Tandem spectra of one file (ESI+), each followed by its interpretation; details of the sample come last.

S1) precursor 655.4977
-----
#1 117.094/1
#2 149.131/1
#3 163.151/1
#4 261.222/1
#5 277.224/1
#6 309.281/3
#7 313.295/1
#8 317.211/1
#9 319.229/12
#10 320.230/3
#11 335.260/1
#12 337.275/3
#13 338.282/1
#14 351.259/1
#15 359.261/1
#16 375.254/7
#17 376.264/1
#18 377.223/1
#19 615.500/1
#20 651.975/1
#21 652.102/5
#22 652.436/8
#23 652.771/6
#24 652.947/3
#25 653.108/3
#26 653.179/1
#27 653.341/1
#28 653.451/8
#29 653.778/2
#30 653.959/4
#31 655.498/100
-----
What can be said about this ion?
Tentative composition C39H68NaO6+. A better scan would help confirm this. Observed at 10.8 min.

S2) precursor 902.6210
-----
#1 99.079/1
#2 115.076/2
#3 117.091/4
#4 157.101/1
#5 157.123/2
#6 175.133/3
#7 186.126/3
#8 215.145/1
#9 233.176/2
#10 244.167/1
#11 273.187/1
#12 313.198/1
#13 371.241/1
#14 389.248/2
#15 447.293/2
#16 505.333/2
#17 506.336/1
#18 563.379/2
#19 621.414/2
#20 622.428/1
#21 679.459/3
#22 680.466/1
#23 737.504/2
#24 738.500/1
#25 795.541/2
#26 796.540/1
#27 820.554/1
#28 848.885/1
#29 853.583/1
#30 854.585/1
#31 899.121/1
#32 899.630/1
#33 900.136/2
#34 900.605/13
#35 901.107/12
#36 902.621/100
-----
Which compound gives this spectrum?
Tentative composition C48H89NO12P+. A better scan would help confirm this. (p = 0.73). Observed at 11.0 min.

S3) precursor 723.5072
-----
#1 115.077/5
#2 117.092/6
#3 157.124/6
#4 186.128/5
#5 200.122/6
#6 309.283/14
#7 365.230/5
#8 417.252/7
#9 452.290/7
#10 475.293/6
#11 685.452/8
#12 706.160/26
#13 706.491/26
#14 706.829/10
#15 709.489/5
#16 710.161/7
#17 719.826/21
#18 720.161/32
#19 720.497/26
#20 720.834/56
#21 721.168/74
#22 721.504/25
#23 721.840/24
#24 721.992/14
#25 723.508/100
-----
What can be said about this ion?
Small ions: 157.124 C9H17O2+, 115.077 C6H11O2+. Formula: undetermined. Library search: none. Observed at 12.4 min.

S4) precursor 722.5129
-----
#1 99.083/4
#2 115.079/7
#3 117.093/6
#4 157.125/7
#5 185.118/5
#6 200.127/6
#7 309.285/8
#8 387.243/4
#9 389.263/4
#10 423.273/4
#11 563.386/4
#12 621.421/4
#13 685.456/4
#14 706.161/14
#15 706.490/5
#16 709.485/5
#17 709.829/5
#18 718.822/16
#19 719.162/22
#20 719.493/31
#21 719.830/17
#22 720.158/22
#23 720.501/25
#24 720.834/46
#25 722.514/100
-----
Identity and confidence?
Ion formula C41H73NO7P+; adduct and structure open. A better scan would help confirm this. Observed at 12.4 min.

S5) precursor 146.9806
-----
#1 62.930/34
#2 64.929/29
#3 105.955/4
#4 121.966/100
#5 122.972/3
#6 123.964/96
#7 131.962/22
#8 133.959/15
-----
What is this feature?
Reads as inorganic or metal-containing ion. (p = 0.80). Observed at 13.1 min.

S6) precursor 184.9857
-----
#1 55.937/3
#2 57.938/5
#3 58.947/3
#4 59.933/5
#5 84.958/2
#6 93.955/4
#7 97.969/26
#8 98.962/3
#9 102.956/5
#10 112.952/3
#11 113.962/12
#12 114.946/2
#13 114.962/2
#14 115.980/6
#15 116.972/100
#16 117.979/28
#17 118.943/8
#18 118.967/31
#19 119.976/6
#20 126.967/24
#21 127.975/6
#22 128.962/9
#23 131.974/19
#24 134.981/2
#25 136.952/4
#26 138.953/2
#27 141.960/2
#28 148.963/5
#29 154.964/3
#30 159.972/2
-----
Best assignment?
Reads as inorganic or metal-containing ion. (p = 0.80). Observed at 13.2 min.

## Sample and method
Source given for the study: food metagenome
Mass spectrometer: maXis
Study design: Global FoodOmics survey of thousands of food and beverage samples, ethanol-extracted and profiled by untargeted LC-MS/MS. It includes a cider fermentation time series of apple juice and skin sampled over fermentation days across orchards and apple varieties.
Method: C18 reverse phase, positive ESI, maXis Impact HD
Material: food
Extract: ethanol-water
Title: GFOP - Food - Plate1-26;28
Keywords: Food, Global FoodOmics, GFOP, Beverage
